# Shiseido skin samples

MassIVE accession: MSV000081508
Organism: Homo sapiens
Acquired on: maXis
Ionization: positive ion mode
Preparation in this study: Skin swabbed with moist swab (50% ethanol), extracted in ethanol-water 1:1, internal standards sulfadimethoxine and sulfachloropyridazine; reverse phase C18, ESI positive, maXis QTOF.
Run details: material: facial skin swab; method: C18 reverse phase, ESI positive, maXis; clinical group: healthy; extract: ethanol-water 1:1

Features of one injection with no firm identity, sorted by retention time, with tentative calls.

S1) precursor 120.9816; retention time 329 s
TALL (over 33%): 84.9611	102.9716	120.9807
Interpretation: Reads as inorganic or metal-containing ion. This scan alone may not settle the call.

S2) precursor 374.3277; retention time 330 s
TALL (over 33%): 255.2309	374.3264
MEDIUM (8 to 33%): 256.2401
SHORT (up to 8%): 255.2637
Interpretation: Tentative composition C21H44NO4+. This scan alone may not settle the call.
Peaks: 374.3264 = C21H44NO4+ precursor; 255.2309 = C16H31O2+

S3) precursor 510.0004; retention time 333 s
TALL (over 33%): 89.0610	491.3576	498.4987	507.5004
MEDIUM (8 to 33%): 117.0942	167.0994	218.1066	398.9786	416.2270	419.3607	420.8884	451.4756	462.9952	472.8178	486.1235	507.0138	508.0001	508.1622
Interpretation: No annotation.

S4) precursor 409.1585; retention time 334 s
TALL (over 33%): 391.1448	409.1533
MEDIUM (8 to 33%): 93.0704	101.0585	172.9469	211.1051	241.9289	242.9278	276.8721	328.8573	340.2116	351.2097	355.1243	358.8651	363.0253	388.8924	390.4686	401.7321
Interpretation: Precursor loses H2O to 391.1448, 3 H2O to 355.1243. Formula candidates: C23H25N2O3S+ (score 0.10, explains 31%).

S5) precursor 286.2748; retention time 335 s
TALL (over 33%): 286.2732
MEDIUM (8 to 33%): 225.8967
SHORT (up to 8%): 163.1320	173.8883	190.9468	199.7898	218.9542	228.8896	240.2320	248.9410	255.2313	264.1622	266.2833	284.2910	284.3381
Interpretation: Precursor loses CH5N to 255.2313, C2H6O to 240.2320.

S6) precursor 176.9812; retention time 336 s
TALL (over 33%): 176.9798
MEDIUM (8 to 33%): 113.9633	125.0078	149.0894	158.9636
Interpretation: Reads as inorganic or metal-containing ion. This scan alone may not settle the call.

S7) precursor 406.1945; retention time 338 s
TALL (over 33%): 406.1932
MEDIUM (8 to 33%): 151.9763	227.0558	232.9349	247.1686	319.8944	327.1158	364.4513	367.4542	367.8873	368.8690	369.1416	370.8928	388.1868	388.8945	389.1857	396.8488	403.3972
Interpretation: Precursor loses H2O to 388.1868.

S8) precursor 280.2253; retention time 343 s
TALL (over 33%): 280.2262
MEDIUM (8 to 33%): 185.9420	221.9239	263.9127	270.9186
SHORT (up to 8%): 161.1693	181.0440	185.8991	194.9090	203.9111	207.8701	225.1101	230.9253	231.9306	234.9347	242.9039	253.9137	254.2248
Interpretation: Tentative composition C15H31NNaO2+. This ion alone may not settle the call.

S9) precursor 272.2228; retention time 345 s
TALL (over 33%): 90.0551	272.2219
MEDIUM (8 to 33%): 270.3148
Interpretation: [M+H]+ of C15H29NO3; a weak lead is N-Dodecanoyl-N-methylglycine, CCCCCCCCCCCC(=O)N(C)CC(=O)O or something close to it. Likely class: Carboxylic acids and derivatives.
Structure candidates for C15H29NO3 [M+H]+, most likely first: N-Dodecanoyl-N-methylglycine, CCCCCCCCCCCC(=O)N(C)CC(=O)O: 0.66; 2-(dodecanoylamino)propanoic acid, CCCCCCCCCCCC(=O)NC(C)C(=O)O: 0.06; none of these: 0.28
Peaks: 272.2219 = C15H30NO3+ precursor; 90.0551 = C3H8NO2+

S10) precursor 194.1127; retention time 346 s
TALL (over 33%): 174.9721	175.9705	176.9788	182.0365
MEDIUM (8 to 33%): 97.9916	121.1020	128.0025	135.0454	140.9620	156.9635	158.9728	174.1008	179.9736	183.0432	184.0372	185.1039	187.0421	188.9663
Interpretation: Reads as inorganic or metal-containing ion. This scan alone may not settle the call.

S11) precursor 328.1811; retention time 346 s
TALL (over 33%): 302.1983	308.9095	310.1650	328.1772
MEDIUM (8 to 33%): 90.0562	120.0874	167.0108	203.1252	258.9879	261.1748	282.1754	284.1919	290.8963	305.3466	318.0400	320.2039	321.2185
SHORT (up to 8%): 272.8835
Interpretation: Precursor loses CO2 to 284.1919, CH2O2 to 282.1754.

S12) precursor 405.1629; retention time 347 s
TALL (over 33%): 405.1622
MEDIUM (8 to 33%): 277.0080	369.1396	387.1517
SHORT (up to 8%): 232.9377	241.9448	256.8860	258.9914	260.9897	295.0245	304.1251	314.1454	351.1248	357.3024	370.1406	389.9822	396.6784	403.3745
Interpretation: Precursor loses H2O to 387.1517, 2 H2O to 369.1396. Formula candidates: C15H25N4O9+ (score 0.31, explains 45%); C18H26N2NaO7+ (score 0.24, explains 42%); C24H25N2O2S+ (score 0.16, explains 42%).

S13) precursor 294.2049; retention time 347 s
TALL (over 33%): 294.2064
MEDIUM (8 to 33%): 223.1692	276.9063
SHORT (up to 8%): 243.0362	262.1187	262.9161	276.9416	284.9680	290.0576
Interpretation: Composition C15H29NNaO3+; not identified further. This ion alone may not settle the call.

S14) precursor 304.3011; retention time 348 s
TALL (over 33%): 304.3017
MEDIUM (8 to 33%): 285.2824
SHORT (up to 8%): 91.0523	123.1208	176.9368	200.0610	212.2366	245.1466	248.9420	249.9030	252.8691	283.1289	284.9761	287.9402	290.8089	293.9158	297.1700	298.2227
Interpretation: Tentative composition C21H38N+.

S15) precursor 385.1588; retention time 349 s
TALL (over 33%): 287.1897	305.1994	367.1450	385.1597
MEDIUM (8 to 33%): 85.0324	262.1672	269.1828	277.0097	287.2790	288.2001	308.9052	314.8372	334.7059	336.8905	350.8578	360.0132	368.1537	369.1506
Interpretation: Precursor loses SO3 to 305.1994.

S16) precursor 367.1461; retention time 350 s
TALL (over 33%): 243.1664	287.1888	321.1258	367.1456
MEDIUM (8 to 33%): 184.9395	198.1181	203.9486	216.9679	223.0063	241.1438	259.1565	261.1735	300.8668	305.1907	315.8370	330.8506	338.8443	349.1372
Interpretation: Precursor loses H2O to 349.1372, SO3 to 287.1888.

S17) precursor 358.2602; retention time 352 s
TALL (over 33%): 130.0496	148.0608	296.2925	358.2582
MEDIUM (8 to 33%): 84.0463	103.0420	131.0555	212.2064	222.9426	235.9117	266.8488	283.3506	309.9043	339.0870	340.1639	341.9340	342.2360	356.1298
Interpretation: Likely 2-(tetradecanoylamino)pentanedioic acid, CCCCCCCCCCCCCC(=O)NC(CCC(=O)O)C(=O)O or a close isomer (C19H35NO5, [M+H]+).

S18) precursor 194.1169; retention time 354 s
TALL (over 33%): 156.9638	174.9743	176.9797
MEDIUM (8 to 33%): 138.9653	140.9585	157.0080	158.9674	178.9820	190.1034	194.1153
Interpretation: Tentative composition C11H16NO2+. Much of the strong signal is not assigned to this ion.

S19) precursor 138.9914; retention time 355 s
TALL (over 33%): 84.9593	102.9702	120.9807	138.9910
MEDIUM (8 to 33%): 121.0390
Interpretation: Reads as inorganic or metal-containing ion.

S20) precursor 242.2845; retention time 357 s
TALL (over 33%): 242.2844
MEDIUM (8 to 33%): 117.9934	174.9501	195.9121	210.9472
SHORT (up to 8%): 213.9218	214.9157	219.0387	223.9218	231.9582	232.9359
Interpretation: Tentative composition C16H36N+.

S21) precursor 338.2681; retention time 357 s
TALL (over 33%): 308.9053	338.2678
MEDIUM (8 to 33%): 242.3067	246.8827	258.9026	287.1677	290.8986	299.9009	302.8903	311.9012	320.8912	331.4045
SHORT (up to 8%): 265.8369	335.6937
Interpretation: Tentative composition C20H36NO3+. This scan alone may not settle the call.

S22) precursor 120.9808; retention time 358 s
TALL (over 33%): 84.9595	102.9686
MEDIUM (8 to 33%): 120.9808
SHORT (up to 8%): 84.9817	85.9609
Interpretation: Likely calcium adduct ion: CaCH5O4+. This scan alone may not settle the call.

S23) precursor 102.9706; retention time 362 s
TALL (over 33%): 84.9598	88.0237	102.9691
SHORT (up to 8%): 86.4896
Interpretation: Reads as inorganic or metal-containing ion. This scan alone may not settle the call.

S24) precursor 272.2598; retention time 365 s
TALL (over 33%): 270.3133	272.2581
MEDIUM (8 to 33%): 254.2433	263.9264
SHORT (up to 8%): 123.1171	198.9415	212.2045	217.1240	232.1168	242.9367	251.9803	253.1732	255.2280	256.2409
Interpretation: Tentative composition C16H34NO2+. This scan alone may not settle the call.

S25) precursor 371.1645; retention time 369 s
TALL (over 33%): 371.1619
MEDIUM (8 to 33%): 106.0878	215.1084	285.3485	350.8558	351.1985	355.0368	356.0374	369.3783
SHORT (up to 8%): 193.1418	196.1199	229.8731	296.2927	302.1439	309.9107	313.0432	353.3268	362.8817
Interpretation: Not annotated.
